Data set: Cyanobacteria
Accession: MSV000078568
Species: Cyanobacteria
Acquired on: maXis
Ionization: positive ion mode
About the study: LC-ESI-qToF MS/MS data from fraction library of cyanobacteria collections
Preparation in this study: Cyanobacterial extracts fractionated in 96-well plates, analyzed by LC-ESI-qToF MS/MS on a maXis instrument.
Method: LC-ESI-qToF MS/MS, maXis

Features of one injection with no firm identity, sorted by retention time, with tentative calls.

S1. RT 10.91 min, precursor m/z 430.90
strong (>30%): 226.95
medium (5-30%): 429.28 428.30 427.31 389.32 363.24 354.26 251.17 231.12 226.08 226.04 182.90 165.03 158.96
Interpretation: Reads as inorganic or metal-containing ion. A better scan would help confirm this.

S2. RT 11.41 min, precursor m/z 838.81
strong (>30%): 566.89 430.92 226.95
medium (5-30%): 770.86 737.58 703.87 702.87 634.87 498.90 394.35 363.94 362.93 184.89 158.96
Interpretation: Reads as salt cluster ion (C9H11N2O25Na11K+). A better scan would help confirm this.

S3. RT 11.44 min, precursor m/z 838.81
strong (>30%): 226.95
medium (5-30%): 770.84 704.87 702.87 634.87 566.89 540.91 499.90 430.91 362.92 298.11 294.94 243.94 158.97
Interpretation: Reads as salt cluster ion (C9H11N2O25Na11K+). A better scan would help confirm this.

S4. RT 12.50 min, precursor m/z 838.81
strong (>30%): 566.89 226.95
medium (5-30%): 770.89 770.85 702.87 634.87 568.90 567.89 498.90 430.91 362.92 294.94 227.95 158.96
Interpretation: Reads as salt cluster ion (C9H11N2O25Na11K+).

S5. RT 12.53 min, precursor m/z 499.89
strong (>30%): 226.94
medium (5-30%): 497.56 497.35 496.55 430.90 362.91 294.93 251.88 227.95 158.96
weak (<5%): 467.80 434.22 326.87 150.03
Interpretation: Reads as inorganic or metal-containing ion.
